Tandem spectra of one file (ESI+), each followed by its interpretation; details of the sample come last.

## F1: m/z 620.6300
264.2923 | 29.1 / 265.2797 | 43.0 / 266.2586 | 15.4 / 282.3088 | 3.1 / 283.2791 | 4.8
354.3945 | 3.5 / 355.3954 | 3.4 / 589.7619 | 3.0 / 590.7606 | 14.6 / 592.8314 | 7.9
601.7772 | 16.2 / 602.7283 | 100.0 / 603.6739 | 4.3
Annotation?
Likely inorganic or metal-containing ion. This scan alone may not settle the call. It comes off at 3914 s.

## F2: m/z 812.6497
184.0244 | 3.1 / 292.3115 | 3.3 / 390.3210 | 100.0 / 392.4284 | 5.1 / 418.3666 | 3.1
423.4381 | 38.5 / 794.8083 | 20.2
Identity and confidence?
Composition C47H91NO7P+; not identified further. This scan alone may not settle the call. It comes off at 3919 s.

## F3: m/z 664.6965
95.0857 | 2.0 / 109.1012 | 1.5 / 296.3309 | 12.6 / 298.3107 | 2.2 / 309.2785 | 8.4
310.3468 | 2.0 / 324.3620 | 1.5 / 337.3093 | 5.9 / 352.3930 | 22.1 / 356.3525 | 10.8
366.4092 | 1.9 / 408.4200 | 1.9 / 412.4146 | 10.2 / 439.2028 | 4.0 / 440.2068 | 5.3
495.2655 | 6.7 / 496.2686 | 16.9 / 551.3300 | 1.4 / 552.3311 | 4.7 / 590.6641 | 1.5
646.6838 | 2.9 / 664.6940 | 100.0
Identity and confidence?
Neutral losses: H2O to 646.6838. By mass alone: 109.1012 C8H13+, 95.0857 C7H11+. Formula: undetermined. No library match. It comes off at 3929 s.

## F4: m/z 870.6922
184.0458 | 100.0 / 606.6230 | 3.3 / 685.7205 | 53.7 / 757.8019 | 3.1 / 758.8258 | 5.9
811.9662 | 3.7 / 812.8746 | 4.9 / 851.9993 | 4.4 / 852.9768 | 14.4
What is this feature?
Best ion formula, uncertain: C50H97NO8P+. It comes off at 3931 s.

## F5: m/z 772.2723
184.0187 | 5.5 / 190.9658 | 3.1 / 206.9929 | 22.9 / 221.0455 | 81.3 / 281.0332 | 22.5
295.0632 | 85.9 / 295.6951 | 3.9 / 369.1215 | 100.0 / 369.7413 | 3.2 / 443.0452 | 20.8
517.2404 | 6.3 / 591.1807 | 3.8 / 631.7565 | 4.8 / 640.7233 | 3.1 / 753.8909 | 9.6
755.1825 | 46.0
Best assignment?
Likely siloxane background ion. This scan alone may not settle the call. It comes off at 3931 s.

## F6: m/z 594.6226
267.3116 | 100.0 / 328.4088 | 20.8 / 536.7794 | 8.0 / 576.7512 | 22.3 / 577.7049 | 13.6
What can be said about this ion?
Likely inorganic or metal-containing ion. This scan alone may not settle the call. It comes off at 3934 s.

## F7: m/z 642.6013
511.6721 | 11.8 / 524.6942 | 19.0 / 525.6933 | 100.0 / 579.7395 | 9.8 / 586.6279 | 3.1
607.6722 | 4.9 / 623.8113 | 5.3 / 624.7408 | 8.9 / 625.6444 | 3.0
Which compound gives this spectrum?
Best ion formula, uncertain: C39H80NO5+. Much of the strong signal is not assigned to this ion. It comes off at 3935 s.

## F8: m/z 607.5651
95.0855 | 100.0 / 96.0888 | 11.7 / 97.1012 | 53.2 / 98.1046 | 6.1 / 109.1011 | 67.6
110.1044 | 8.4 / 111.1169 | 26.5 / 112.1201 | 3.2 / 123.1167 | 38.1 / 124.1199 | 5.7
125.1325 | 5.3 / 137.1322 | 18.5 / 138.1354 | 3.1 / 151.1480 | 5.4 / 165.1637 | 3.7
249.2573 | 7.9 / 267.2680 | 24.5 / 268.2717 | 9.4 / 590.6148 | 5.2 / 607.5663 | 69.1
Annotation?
Composition C39H75O4+; not identified further. It comes off at 3937 s.
Annotated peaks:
95.0855 C7H11+
97.1012 C7H13+
109.1011 C8H13+
111.1169 C8H15+
123.1167 C9H15+
125.1325 C9H17+
137.1322 C10H17+
151.1480 C11H19+
249.2573 C18H33+
267.2680 C18H35O+
607.5663 C39H75O4+ precursor

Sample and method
Source: Homo sapiens
MS platform: LTQ Orbitrap Velos
Material: primary human airway epithelial cells
Time: 36 h
Treatment: mock infection
Method: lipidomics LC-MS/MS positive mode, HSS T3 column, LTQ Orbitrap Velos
Title: Primary human airway epithelial cells lipidome response to an icMERS coronavirus MHAE003
